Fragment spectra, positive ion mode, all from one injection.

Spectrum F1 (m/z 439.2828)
++++ (>50%): 155.010 [C3H8O5P+],313.275 [C19H37O3+ (loss of C2H7O4P)]
+++ (20-50%): 98.985 [H4O4P+],127.016 [C2H8O4P+],183.041 [C5H12O5P+],314.277
++ (5-20%): 201.055
+ (<5%): 71.087,80.947,95.087,184.045,239.235,257.246,315.285
Assignment: Tentatively CCCCCCCCCCCCCCCC(=O)OCC(O)COP(=O)(O)OCC or a related isomer (C21H43O7P, [M+H]+). Likely class: Glycerophospholipids. Confidence 0.69. Eluted at 7.9 min.
Structure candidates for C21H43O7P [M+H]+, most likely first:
CCCCCCCCCCCCCCCC(=O)OCC(O)COP(=O)(O)OCC, p=69%
CCCCCCCCCCCCCCCC(=O)OCC(O)COP(=O)(OC)OC, p=7%
none of these, p=24%

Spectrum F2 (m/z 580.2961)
++++ (>50%): 400.233 [C20H34NO7+ (loss of C6H12O6)],580.296 [C26H46NO13+ precursor]
+++ (20-50%): 401.236
++ (5-20%): 256.191 [C14H26NO3+],418.245 [C20H36NO8+ (loss of C6H10O5)],419.246
+ (<5%): 238.181,257.194,382.221,402.238
Assignment: Ion formula probably C26H46NO13+. Confidence 0.60. Eluted at 2.9 min.

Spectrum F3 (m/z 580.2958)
++++ (>50%): 400.232,580.298 [C26H46NO13+ precursor]
+++ (20-50%): 256.193 [C14H26NO3+],418.245 [C20H36NO8+ (loss of C6H10O5)]
++ (5-20%): 188.072 [C11H10NO2+],238.181 [C14H24NO2+],382.220,401.234,419.248,562.286 [C26H44NO12+ (loss of H2O)]
+ (<5%): 151.038,212.093 [C10H14NO4+],257.197,402.236,420.249
Assignment: Ion formula probably C26H46NO13+. Confidence 0.60. Eluted at 0.9 min.

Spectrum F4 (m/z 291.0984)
++++ (>50%): 130.066 [C9H8N+ (loss of C5H7NO5)],159.094,185.072 [C11H9N2O+ (loss of C3H6O4)]
+++ (20-50%): 132.082 [C9H10N+ (loss of C5H5NO5)],146.061 [C9H8NO+ (loss of C5H7NO4)],170.060 [C11H8NO+ (loss of C3H7NO4)],188.073 [C11H10NO2+ (loss of C3H5NO3)],227.083 [C13H11N2O2+ (loss of CH2O2 + H2O)]
++ (5-20%): 118.066 [C8H8N+ (loss of C6H7NO5)],131.069,142.067 [C10H8N+ (loss of C4H7NO5)],144.083,157.076 [C10H9N2+ (loss of C4H6O5)],158.084,160.078,160.096,183.095,184.077 [C12H10NO+ (loss of C2H5NO4)],186.078,200.072 [C12H10NO2+ (loss of C2H5NO3)],201.104 [C12H13N2O+ (loss of C2H2O4)],245.094 [C13H13N2O3+ (loss of CH2O2)]
Assignment: Ion formula C14H15N2O5+; adduct and structure open. Likely class: Carboxylic acids and derivatives. Confidence 1.00. Eluted at 3.6 min.

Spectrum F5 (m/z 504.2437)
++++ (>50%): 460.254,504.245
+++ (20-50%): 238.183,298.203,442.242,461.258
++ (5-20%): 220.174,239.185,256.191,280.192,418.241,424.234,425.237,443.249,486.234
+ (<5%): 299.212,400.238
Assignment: Candidate ion formulas, none certain: C27H38NO6S+ (83% of fragment height). Neutral losses: CO2 to 460.254. Eluted at 2.9 min.

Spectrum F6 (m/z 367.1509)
++++ (>50%): 146.061 [C9H8NO+],188.071 [C11H10NO2+ (loss of C6H13NO5)],238.181,353.208
+++ (20-50%): 130.065 [C9H8N+],144.082 [C10H10N+],156.081 [C11H10N+],220.170 [C14H22NO+ (loss of C3HNO6)],229.097 [C13H13N2O2+ (loss of C4H10O5)],237.197,256.193,281.223,332.113 [C17H18NO6+ (loss of H2O + NH3)]
++ (5-20%): 132.080,172.061 [C7H10NO4+ (loss of C10H13NO3)],189.075,218.065,255.205,258.115 [C15H16NO3+ (loss of C2H7NO4)],265.226,276.126,303.135 [C16H19N2O4+ (loss of CH2O2 + H2O)]
Assignment: C17H23N2O7+; most likely C17H22N2O7 as [M+H]+. No structure assigned. Confidence 0.82. Eluted at 0.8 min.

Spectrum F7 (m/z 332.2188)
++++ (>50%): 173.130 [C8H17N2O2+ (loss of C7H13NO3)]
+++ (20-50%): 86.098 [C5H12N+]
++ (5-20%): 128.107 [C7H14NO+],132.103 [C6H14NO2+],149.060 [C9H9O2+ (loss of C6H21N3O3)],174.130,210.112,284.183,330.228
+ (<5%): 169.135 [C9H17N2O+ (loss of C6H13NO4)]
Assignment: Tentatively Ser-Ile-Leu, CCC(C)C(NC(=O)C(N)CO)C(=O)NC(CC(C)C)C(=O)O or a related isomer (C15H29N3O5, [M+H]+). Likely class: Carboxylic acids and derivatives. Confidence 0.51. Eluted at 3.6 min.
Structure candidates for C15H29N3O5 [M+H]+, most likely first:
Ser-Ile-Ile, CCC(C)C(NC(=O)C(NC(=O)C(N)CO)C(C)CC)C(=O)O, p=16%
Ser-Ile-Leu, CCC(C)C(NC(=O)C(N)CO)C(=O)NC(CC(C)C)C(=O)O, p=10%
Ser-Leu-Leu, CC(C)CC(NC(=O)C(CC(C)C)NC(=O)C(N)CO)C(=O)O, p=4%
Ser-Leu-Ile, CCC(C)C(NC(=O)C(CC(C)C)NC(=O)C(N)CO)C(=O)O, p=4%
none of these, p=66%

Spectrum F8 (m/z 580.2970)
++++ (>50%): 400.234 [C20H34NO7+ (loss of C6H12O6)],418.243 [C20H36NO8+ (loss of C6H10O5)],580.296 [C26H46NO13+ precursor]
+++ (20-50%): 401.237
++ (5-20%): 256.189,382.219,419.248
+ (<5%): 127.102,238.176
Assignment: Ion formula probably C26H46NO13+. Confidence 0.60. Eluted at 2.7 min.

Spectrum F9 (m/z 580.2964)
++++ (>50%): 400.235 [C20H34NO7+ (loss of C6H12O6)],418.248 [C20H36NO8+ (loss of C6H10O5)],580.296 [C26H46NO13+ precursor]
+++ (20-50%): 401.238
++ (5-20%): 256.187,382.222,419.248
+ (<5%): 383.231 [C17H35O9+ (loss of C9H11NO4)]
Assignment: Ion formula probably C26H46NO13+. Confidence 0.60. Eluted at 2.7 min.

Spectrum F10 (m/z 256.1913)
++++ (>50%): 220.170 [C14H22NO+ (loss of 2 H2O)],238.182 [C14H24NO2+ (loss of H2O)],256.192 [C14H26NO3+ precursor]
++ (5-20%): 96.083,110.096 [C7H12N+ (loss of C7H14O3)],120.080,190.099,221.173,239.187
+ (<5%): 107.084,108.082 [C7H10N+ (loss of C7H16O3)],122.098,133.107,180.137,192.174,202.160 [C14H20N+ (loss of 3 H2O)]
Assignment: C14H26NO3+; most likely C14H25NO3 as [M+H]+. No structure assigned. Confidence 0.86. Eluted at 3.3 min.

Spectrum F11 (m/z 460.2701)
++++ (>50%): 119.086,135.081
+++ (20-50%): 107.087
++ (5-20%): 120.088,136.085,281.148,285.245
+ (<5%): 117.071,133.058,415.219
Assignment: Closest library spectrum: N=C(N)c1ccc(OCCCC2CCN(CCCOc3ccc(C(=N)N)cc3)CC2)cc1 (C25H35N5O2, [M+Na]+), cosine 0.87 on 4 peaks; too weak to name it. By mass alone: 119.086 C9H11+. Eluted at 6.3 min.

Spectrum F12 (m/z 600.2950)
++++ (>50%): 179.049,275.201 [C18H27O2+]
+++ (20-50%): 162.023 [C5H8NO3S+],233.058 [C11H9N2O4+],276.206,293.213 [C18H29O3+],308.092
++ (5-20%): 76.024,130.051 [C5H8NO3+],144.012 [C5H6NO2S+],180.057 [C11H6N3+],207.138 [C13H19O2+],245.058 [C12H9N2O4+],257.192 [C18H25O+],291.069 [C15H15O4S+],294.214,368.225,453.246,454.239 [C22H36N3O5S+ (loss of C6H10O4)],525.262 [C26H41N2O7S+ (loss of C2H5NO2)],600.294 [C28H46N3O9S+ precursor]
+ (<5%): 215.048
Assignment: C28H46N3O9S+; most likely C28H45N3O9S as [M+H]+. No structure assigned. Likely class: Carboxylic acids and derivatives. Confidence 0.74. Eluted at 5.1 min.

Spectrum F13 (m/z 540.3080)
++++ (>50%): 481.233 [C23H39NaO7P+ (loss of C3H9N)]
+++ (20-50%): 104.108 [C5H14NO+],146.982 [C2H5NaO4P+],482.236
++ (5-20%): 335.259,540.309 [C26H48NNaO7P+ precursor]
+ (<5%): 86.097 [C5H12N+],336.259,437.214,471.182,483.252
Assignment: C26H48NNaO7P+; most likely C26H48NO7P as [M+Na]+. No structure assigned. Likely class: Glycerophospholipids. Confidence 0.97. Eluted at 6.5 min.

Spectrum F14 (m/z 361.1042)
++++ (>50%): 214.051 [C12H8NO3+ (loss of C5H9NO4)]
+++ (20-50%): 198.057
++ (5-20%): 170.060 [C11H8NO+ (loss of C6H9NO6)],196.040,215.052,224.070,240.068,270.075 [C12H14O7+•],288.087 [C15H14NO5+ (loss of C2H3NO2)]
+ (<5%): 168.047,196.078,202.112,212.073,252.065,271.084,359.168
Assignment: Ion formula probably C17H17N2O7+. Confidence 0.81. Eluted at 4.3 min.

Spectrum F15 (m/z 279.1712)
++++ (>50%): 120.081 [C8H10N+ (loss of C7H13NO3)]
++ (5-20%): 86.097 [C5H12N+ (loss of C10H11NO3)],103.055 [C8H7+ (loss of C7H16N2O3)],121.084,122.095,264.196
+ (<5%): 93.071,136.112,166.087,246.188
Assignment: Tentatively H-Phe-Leu-OH, CC(C)CC(NC(=O)C(N)Cc1ccccc1)C(=O)O or a related isomer (C15H22N2O3, [M+H]+). Likely class: Carboxylic acids and derivatives. Confidence 0.53. Eluted at 3.5 min.

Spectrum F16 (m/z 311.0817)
++++ (>50%): 156.077 [C6H10N3O2+ (loss of C6H5NO2S)]
+++ (20-50%): 92.050 [C6H6N+],108.045 [C6H6NO+],156.012 [C6H6NO2S+ (loss of C6H9N3O2)]
++ (5-20%): 154.062 [C6H8N3O2+ (loss of C6H7NO2S)],155.069,157.079,173.060,218.025 [C6H8N3O4S+ (loss of C6H7N)],230.081,245.104 [C12H13N4O2+ (loss of H2O2S)],311.081 [C12H15N4O4S+ precursor]
+ (<5%): 93.054,109.047,110.062,120.057,125.058,127.051 [C5H7N2O2+ (loss of C7H8N2O2S)],141.053,157.013
Assignment: [M+H]+ of C12H14N4O4S, probably Sulfadimethoxine, COc1cc(NS(=O)(=O)c2ccc(N)cc2)nc(OC)n1. Likely class: Benzene and substituted derivatives. Confidence 0.78. Eluted at 4.4 min.
Structure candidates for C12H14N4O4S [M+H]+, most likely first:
Sulfadimethoxine, COc1cc(NS(=O)(=O)c2ccc(N)cc2)nc(OC)n1, p=78%
sulphamoprine, COc1cc(OC)nc(NS(=O)(=O)c2ccc(N)cc2)n1, p=9%
Sulfadoxine, COc1ncnc(NS(=O)(=O)c2ccc(N)cc2)c1OC, p=5%
none of these, p=8%

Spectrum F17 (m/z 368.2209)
++++ (>50%): 350.213 [C23H28NO2+ (loss of H2O)]
+++ (20-50%): 332.202 [C23H26NO+ (loss of 2 H2O)],351.216
++ (5-20%): 220.111,222.127,234.127,333.204,352.224,368.220 [C23H30NO3+ precursor]
+ (<5%): 206.099,235.133,248.143,304.203,314.194
Assignment: Ion formula probably C23H30NO3+. Confidence 0.53. Eluted at 6.2 min.

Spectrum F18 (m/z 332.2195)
++++ (>50%): 173.129 [C8H17N2O2+ (loss of C7H13NO3)]
+++ (20-50%): 86.097 [C5H12N+]
++ (5-20%): 120.081 [C8H10N+],128.109,149.061 [C9H9O2+ (loss of C6H21N3O3)],174.132
+ (<5%): 110.099,156.084,173.102,245.186 [C12H25N2O3+ (loss of C3H5NO2)],266.181
Assignment: Tentatively Ser-Ile-Leu, CCC(C)C(NC(=O)C(N)CO)C(=O)NC(CC(C)C)C(=O)O or a related isomer (C15H29N3O5, [M+H]+). Confidence 0.51. Eluted at 3.4 min.
Structure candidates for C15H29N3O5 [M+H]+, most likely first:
Ser-Ile-Ile, CCC(C)C(NC(=O)C(NC(=O)C(N)CO)C(C)CC)C(=O)O, p=16%
Ser-Ile-Leu, CCC(C)C(NC(=O)C(N)CO)C(=O)NC(CC(C)C)C(=O)O, p=10%
Ser-Leu-Leu, CC(C)CC(NC(=O)C(CC(C)C)NC(=O)C(N)CO)C(=O)O, p=4%
Ser-Leu-Ile, CCC(C)C(NC(=O)C(CC(C)C)NC(=O)C(N)CO)C(=O)O, p=4%
none of these, p=66%

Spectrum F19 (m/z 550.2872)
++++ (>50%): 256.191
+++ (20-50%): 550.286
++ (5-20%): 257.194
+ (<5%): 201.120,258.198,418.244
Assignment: Candidate ion formulas, none certain: C29H44NO7S+ (100% of fragment height). Eluted at 2.5 min.

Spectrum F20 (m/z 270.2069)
++++ (>50%): 252.196 [C15H26NO2+ (loss of H2O)],270.206 [C15H28NO3+ precursor]
+++ (20-50%): 220.169
++ (5-20%): 253.197
+ (<5%): 96.081 [C6H10N+ (loss of C9H18O3)],108.081 [C7H10N+ (loss of C8H18O3)]
Assignment: Ion formula probably C15H28NO3+. Confidence 0.78. Eluted at 3.7 min.

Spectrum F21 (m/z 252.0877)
++++ (>50%): 120.081 [C8H10N+ (loss of C4H4O5)]
+++ (20-50%): 146.061 [C9H8NO+ (loss of C3H6O4)]
++ (5-20%): 103.055 [C8H7+ (loss of C4H7NO5)],118.065 [C8H8N+ (loss of C4H6O5)],121.085,128.049 [C9H6N+ (loss of C3H8O5)],188.071 [C11H10NO2+ (loss of CH2O2 + H2O)]
+ (<5%): 147.064,192.064,206.083 [C11H12NO3+ (loss of CH2O2)],238.180
Assignment: Tentatively n-carboxyacetyl-d-phenylalanine, O=C(O)CC(=O)NC(Cc1ccccc1)C(=O)O (C12H13NO5, [M+H]+). Confidence 0.52. Eluted at 3.2 min.
Structure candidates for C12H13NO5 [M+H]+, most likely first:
n-carboxyacetyl-d-phenylalanine, O=C(O)CC(=O)NC(Cc1ccccc1)C(=O)O, p=52%
none of these, p=48%

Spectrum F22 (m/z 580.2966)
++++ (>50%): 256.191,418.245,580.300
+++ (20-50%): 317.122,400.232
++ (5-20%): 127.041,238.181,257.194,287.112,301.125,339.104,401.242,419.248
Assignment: Neutral losses: C6H10O5 to 418.245, C6H12O6 to 400.232, C12H20O10 to 256.191. Eluted at 1.7 min.

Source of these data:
Source given for the study: food metagenome
MS platform: maXis
Study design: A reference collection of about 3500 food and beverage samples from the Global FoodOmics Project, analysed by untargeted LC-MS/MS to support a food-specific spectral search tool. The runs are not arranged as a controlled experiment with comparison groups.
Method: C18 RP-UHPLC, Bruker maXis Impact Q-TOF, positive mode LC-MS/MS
Extract: ethanol
Material: food and beverage
Dataset: Global Foodomics dataset 3500
Keywords: food
